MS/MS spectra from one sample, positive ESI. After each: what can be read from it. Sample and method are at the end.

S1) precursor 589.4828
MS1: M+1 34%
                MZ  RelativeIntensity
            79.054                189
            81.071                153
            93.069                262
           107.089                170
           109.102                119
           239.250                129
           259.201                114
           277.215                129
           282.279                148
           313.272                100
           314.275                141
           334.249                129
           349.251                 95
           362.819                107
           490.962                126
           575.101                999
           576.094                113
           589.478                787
No confident match or formula. It comes off at 12.8 min. Energy setting: 15.

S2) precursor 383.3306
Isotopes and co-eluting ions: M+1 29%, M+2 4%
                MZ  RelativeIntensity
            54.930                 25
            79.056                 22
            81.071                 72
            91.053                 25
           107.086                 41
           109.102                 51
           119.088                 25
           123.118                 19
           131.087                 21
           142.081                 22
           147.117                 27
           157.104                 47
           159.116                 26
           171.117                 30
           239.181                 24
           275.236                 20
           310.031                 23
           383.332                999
Tentative composition C27H43O+. It comes off at 12.9 min. Energy setting: 15.

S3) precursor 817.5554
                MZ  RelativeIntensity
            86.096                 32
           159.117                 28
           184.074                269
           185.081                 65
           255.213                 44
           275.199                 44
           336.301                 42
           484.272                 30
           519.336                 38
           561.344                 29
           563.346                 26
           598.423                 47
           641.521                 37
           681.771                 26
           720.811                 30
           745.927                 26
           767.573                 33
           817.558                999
Losses from the precursor: C6H8O6 to 641.521. It comes off at 12.7 min. Energy setting: 15.

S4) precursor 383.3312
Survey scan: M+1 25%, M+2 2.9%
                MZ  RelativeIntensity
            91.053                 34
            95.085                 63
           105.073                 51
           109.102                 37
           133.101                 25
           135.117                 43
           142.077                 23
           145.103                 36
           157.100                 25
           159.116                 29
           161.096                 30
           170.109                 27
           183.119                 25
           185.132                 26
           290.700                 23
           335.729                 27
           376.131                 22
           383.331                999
Tentative composition C27H43O+. It comes off at 12.7 min. Energy setting: 15.
Candidates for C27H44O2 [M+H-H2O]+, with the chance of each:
- alfacalcidol, C=C1C(=CC=C2CCCC3(C)C2CCC3C(C)CCCC(C)C)CC(O)CC1O, p=0.23
- none of these, p=0.77

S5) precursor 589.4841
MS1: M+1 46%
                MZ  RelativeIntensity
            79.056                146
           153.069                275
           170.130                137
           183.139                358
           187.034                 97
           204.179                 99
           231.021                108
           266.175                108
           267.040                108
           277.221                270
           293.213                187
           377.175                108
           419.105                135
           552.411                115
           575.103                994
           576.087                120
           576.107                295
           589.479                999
Unassigned. It comes off at 12.7 min. Energy setting: 15.

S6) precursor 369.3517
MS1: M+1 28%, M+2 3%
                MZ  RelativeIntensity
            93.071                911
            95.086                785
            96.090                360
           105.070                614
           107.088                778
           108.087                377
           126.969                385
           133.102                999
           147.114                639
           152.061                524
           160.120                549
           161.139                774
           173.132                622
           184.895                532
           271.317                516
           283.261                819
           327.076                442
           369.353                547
Tentative composition C27H45+. This scan alone may not settle the call. Much of the strong signal is not assigned to this ion. It comes off at 12.7 min. Energy setting: 15.

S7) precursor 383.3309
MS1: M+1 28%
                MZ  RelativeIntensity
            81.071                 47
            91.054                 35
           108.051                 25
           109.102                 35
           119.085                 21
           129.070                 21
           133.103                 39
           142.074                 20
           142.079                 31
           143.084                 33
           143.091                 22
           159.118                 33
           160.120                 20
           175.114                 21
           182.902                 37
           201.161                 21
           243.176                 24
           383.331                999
Tentative composition C27H43O+. It comes off at 12.7 min. Energy setting: 15.

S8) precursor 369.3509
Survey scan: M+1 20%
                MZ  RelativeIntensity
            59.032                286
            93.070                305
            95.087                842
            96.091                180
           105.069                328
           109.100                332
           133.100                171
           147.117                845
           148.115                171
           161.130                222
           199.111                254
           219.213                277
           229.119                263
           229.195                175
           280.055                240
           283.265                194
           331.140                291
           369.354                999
Tentative composition C27H45+. This scan alone may not settle the call. It comes off at 12.8 min. Energy setting: 15.

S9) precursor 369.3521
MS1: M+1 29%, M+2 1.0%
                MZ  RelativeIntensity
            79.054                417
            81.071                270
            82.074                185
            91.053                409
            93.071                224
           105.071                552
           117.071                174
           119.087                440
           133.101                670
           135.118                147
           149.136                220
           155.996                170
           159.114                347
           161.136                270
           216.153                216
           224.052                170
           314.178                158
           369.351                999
Tentative composition C27H45+. This scan alone may not settle the call. It comes off at 12.9 min. Energy setting: 15.

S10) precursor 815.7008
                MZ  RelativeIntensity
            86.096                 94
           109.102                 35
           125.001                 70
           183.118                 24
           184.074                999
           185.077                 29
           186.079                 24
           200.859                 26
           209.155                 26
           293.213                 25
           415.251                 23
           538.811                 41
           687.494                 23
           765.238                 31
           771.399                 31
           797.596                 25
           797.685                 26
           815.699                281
Likely the lipid SM 42:1;O2 (C47H95N2O6P, [M+H]+). The spectrum may be mixed. It comes off at 12.9 min. Energy setting: 15.

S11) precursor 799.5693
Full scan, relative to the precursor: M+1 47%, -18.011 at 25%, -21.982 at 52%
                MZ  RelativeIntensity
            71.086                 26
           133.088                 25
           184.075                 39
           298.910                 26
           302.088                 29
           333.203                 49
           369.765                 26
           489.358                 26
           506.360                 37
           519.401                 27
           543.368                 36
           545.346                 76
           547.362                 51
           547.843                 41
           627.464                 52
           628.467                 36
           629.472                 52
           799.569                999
Unknown. It comes off at 12.9 min. Energy setting: 15.

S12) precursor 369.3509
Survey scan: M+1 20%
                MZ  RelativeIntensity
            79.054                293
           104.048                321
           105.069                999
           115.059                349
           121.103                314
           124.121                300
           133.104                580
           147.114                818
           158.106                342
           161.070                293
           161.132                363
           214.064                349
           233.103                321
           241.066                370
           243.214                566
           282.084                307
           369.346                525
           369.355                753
Tentative composition C27H45+. This scan alone may not settle the call. Much of the strong signal is not assigned to this ion. It comes off at 12.8 min. Energy setting: 15.

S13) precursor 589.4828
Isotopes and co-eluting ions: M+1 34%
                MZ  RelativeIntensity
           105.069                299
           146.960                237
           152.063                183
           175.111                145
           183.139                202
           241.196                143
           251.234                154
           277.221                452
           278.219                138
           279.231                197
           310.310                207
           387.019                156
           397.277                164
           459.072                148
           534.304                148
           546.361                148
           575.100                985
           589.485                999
No confident match or formula. It comes off at 12.8 min. Energy setting: 15.

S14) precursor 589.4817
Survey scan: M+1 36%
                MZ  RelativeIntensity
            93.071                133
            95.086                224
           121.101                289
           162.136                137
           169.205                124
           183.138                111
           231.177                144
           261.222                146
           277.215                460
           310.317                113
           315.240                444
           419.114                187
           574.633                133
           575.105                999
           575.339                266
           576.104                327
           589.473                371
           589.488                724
Unknown. It comes off at 12.8 min. Energy setting: 15.

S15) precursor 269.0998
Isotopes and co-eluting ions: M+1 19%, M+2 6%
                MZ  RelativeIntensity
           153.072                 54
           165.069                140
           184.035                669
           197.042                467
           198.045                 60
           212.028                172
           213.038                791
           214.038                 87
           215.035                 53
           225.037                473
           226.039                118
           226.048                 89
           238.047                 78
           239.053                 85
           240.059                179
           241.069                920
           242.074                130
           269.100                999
Tentatively 2,4-Diethyl-thioxanthen-9-one, CCc1cc(CC)c2sc3ccccc3c(=O)c2c1 (C17H16OS, [M+H]+). This scan alone may not settle the call. It comes off at 12.9 min. Energy setting: 15.
Candidates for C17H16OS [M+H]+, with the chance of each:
- 2,4-Diethyl-thioxanthen-9-one, CCc1cc(CC)c2sc3ccccc3c(=O)c2c1, p=0.63
- none of these, p=0.37

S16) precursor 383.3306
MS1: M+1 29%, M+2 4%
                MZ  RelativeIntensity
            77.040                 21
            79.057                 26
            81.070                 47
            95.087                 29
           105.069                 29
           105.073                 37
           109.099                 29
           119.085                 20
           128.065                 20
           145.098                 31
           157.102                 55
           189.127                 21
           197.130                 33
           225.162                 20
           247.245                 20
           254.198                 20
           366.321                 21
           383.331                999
Tentative composition C27H43O+. It comes off at 12.9 min. Energy setting: 15.
Candidates, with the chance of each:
- alfacalcidol, C=C1C(=CC=C2CCCC3(C)C2CCC3C(C)CCCC(C)C)CC(O)CC1O as [M+H-H2O]+, p=0.06
- 7alpha,25-dihydroxycholesterol, CC(CCCC(C)(C)O)C1CCC2C3C(O)C=C4CC(O)CCC4(C)C3CCC12C as [M+H-2H2O]+, p=0.04
- none of these, p=0.90

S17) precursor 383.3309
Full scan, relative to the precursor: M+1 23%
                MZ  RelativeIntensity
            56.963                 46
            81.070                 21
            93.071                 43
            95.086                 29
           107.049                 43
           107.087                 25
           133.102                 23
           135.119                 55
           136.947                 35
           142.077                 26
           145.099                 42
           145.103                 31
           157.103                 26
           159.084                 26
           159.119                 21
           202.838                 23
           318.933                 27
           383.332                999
Tentative composition C27H43O+. It comes off at 12.8 min. Energy setting: 15.

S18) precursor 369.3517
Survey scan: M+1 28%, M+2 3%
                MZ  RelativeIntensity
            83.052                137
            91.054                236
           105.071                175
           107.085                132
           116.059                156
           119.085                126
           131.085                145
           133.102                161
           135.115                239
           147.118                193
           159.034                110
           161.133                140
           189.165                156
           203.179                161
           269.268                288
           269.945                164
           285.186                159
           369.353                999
Tentative composition C27H45+. This scan alone may not settle the call. It comes off at 12.7 min. Energy setting: 15.

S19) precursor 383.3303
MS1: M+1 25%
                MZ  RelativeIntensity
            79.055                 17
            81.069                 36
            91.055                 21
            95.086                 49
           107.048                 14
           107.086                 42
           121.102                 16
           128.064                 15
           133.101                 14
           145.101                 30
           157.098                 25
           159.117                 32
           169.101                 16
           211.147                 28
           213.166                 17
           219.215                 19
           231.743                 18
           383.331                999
Tentative composition C27H43O+. It comes off at 12.9 min. Energy setting: 15.
Candidates, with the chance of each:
- Cholest-4,6-Dien-3-One, CC(C)CCCC(C)C1CCC2C3C=CC4=CC(=O)CCC4(C)C3CCC12C as [M+H]+, p=0.30
- alfacalcidol, C=C1C(=CC=C2CCCC3(C)C2CCC3C(C)CCCC(C)C)CC(O)CC1O as [M+H-H2O]+, p=0.12
- 3,5-cholestadien-7-one, CC(C)CCCC(C)C1CCC2C3C(=O)C=C4C=CCCC4(C)C3CCC12C as [M+H]+, p=0.07
- 7-Oxocholesterol, CC(C)CCCC(C)C1CCC2C3C(=O)C=C4CC(O)CCC4(C)C3CCC12C as [M+H-H2O]+, p=0.04
- none of these, p=0.47

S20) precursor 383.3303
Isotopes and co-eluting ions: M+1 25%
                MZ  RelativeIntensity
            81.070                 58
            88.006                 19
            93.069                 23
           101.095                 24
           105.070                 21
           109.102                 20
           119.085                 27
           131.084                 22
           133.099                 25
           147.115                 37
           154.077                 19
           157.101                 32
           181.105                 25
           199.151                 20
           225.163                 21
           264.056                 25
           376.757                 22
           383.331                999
Tentative composition C27H43O+. It comes off at 12.8 min. Energy setting: 15.

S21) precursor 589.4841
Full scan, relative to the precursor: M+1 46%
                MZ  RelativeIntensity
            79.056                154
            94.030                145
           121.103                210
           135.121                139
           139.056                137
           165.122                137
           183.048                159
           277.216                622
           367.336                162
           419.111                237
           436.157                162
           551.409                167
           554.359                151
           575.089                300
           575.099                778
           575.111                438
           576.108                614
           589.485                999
No confident match or formula. It comes off at 12.7 min. Energy setting: 15.

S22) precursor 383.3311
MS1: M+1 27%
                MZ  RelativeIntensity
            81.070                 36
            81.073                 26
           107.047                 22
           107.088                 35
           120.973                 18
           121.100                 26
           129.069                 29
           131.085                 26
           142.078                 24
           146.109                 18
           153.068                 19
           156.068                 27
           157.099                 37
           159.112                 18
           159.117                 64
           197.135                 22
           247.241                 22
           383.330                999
Ion formula C27H43O+; adduct and structure open. This scan alone may not settle the call. It comes off at 12.9 min. Energy setting: 15.

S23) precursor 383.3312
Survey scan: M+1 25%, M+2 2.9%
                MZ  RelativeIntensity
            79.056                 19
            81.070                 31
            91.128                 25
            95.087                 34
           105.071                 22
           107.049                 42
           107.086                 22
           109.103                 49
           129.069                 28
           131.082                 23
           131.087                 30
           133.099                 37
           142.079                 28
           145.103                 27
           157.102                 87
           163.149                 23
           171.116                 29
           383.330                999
Tentative composition C27H43O+. It comes off at 12.8 min. Energy setting: 15.
Candidates, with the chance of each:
- alfacalcidol, C=C1C(=CC=C2CCCC3(C)C2CCC3C(C)CCCC(C)C)CC(O)CC1O as [M+H-H2O]+, p=0.16
- 7alpha,25-dihydroxycholesterol, CC(CCCC(C)(C)O)C1CCC2C3C(O)C=C4CC(O)CCC4(C)C3CCC12C as [M+H-2H2O]+, p=0.05
- 4beta,7alpha-dihydroxycholesterol, CC(C)CCCC(C)C1CCC2C3C(O)C=C4C(O)C(O)CCC4(C)C3CCC12C as [M+H-2H2O]+, p=0.04
- cholest-5-ene-3beta,7alpha,26-triol, CC(CO)CCCC(C)C1CCC2C3C(O)C=C4CC(O)CCC4(C)C3CCC12C as [M+H-2H2O]+, p=0.04
- none of these, p=0.71

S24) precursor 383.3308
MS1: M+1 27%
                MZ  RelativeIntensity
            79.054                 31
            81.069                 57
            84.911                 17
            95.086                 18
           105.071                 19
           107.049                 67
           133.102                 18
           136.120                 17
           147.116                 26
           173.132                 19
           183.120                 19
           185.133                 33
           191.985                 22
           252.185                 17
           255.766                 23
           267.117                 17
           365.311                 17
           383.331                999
Ion formula C27H43O+; adduct and structure open. This scan alone may not settle the call. It comes off at 12.7 min. Energy setting: 15.
Candidates, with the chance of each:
- 3,5-cholestadien-7-one, CC(C)CCCC(C)C1CCC2C3C(=O)C=C4C=CCCC4(C)C3CCC12C as [M+H]+, p=0.06
- CC(C)CCCC(C)C1CCC2C3=CC=C4CC(=O)CCC4(C)C3CCC21C as [M+H]+, p=0.06
- 7-Oxocholesterol, CC(C)CCCC(C)C1CCC2C3C(=O)C=C4CC(O)CCC4(C)C3CCC12C as [M+H-H2O]+, p=0.04
- alfacalcidol, C=C1C(=CC=C2CCCC3(C)C2CCC3C(C)CCCC(C)C)CC(O)CC1O as [M+H-H2O]+, p=0.04
- CC1=C(C#CC2=CCCC3(C)C2CCC3C(C)CCCC(C)C)CC(O)CC1 as [M+H]+, p=0.04
- none of these, p=0.76

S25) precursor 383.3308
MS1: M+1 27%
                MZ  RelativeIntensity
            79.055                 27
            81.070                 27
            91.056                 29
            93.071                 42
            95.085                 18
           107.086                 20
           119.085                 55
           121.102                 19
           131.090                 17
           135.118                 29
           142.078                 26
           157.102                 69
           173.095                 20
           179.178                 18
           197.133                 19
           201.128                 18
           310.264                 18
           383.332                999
Tentative composition C27H43O+. It comes off at 12.7 min. Energy setting: 15.
Candidates, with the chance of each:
- alfacalcidol, C=C1C(=CC=C2CCCC3(C)C2CCC3C(C)CCCC(C)C)CC(O)CC1O as [M+H-H2O]+, p=0.09
- CC(C)CCCC(C)C1CCC2C3C=CC4CC(=O)C=CC4(C)C3CCC12C as [M+H]+, p=0.03
- none of these, p=0.88

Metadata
MS platform: Waters SYNAPT G2-S
